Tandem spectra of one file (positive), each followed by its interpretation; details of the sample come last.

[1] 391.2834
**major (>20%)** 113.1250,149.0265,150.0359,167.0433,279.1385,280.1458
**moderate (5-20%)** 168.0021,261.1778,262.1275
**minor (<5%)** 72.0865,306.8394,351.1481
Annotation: Tentative composition C24H39O4+. This scan alone may not settle the call. Some main peaks are unassigned, so the spectrum may be mixed. Observed at 12.0 min.

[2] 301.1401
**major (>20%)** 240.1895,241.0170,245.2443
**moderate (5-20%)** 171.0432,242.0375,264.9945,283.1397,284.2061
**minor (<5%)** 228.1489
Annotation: Tentative composition C16H22NaO4+. This scan alone may not settle the call. Observed at 12.0 min.

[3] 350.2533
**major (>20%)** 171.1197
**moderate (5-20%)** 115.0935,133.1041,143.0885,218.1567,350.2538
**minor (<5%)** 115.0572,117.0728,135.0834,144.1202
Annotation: Ranked ion formulas (unconfirmed): C21H36NOS+ (82% of fragment height). If right, neutral C21H35NOS, [M+H]+. Under C21H36NOS+: peaks explained: 218.1567 C11H24NOS+, 171.1197 C10H19S+, 143.0885 C8H15S+, 133.1041 C7H17S+. Observed at 12.1 min.

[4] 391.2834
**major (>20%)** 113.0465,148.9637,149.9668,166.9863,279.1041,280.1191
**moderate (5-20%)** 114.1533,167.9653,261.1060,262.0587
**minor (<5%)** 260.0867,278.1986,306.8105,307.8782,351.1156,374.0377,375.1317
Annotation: Tentative composition C24H39O4+. This scan alone may not settle the call. Some main peaks are unassigned, so the spectrum may be mixed. Observed at 12.2 min.

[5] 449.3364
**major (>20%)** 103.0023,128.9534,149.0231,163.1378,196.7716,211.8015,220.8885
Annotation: Tentative composition C26H45N2O4+. This scan alone may not settle the call. Observed at 12.5 min.

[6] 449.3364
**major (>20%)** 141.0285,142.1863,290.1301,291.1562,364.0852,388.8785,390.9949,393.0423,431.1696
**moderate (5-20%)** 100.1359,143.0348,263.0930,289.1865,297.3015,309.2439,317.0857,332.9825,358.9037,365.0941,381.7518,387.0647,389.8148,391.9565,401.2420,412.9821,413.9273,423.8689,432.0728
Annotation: Tentative composition C26H45N2O4+. This scan alone may not settle the call. Some main peaks are unassigned, so the spectrum may be mixed. Observed at 12.5 min.

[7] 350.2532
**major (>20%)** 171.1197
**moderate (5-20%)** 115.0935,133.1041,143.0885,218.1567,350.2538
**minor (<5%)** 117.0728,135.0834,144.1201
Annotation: Ranked ion formulas (unconfirmed): C21H36NOS+ (82% of fragment height). If right, neutral C21H35NOS, [M+H]+. Under C21H36NOS+: assigned ions: 218.1567 C11H24NOS+, 171.1197 C10H19S+, 143.0885 C8H15S+, 133.1041 C7H17S+. Observed at 12.6 min.

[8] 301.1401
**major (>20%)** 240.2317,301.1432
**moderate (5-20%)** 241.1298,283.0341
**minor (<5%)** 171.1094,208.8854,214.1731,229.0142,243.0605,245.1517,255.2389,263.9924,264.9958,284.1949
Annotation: Tentative composition C16H22NaO4+. This scan alone may not settle the call. Observed at 12.6 min.

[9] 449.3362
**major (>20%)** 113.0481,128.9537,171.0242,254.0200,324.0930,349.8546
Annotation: Tentative composition C26H45N2O4+. This scan alone may not settle the call. Observed at 12.6 min.

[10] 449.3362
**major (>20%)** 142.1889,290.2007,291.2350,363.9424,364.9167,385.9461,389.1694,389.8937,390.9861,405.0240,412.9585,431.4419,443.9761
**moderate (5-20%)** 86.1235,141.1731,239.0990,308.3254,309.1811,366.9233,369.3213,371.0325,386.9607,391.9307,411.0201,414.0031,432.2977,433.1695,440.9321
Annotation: Tentative composition C26H45N2O4+. This scan alone may not settle the call. Some main peaks are unassigned, so the spectrum may be mixed. Observed at 12.7 min.

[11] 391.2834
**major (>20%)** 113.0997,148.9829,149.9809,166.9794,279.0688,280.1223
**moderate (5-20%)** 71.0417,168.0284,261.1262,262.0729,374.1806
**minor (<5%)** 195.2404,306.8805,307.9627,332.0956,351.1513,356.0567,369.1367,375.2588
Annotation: Tentative composition C24H39O4+. This scan alone may not settle the call. Some main peaks are unassigned, so the spectrum may be mixed. Observed at 12.7 min.

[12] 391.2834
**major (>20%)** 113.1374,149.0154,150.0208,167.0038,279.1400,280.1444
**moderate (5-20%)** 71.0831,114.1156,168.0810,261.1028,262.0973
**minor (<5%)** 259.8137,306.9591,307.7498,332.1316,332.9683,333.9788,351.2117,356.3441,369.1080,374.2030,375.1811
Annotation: Tentative composition C24H39O4+. This scan alone may not settle the call. Some main peaks are unassigned, so the spectrum may be mixed. Observed at 12.9 min.

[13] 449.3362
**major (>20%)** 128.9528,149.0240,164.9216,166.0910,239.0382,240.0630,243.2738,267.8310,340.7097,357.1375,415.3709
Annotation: Tentative composition C26H45N2O4+. This scan alone may not settle the call. Observed at 12.9 min.

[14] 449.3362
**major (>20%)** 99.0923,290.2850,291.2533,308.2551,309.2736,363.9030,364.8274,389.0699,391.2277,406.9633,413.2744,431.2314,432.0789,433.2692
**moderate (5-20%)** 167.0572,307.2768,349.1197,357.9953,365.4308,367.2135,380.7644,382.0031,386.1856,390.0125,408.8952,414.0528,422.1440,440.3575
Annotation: Tentative composition C26H45N2O4+. This scan alone may not settle the call. Observed at 12.9 min.

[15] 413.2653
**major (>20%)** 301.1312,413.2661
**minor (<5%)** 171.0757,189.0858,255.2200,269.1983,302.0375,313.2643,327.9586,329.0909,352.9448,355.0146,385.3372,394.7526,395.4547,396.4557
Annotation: Tentative composition C24H38NaO4+. Another ion of the same compound would help confirm this. Observed at 13.0 min.

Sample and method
MS platform: LTQ Velos ETD
Run type: blank
Method: lipidomics LC-MS/MS positive mode
Data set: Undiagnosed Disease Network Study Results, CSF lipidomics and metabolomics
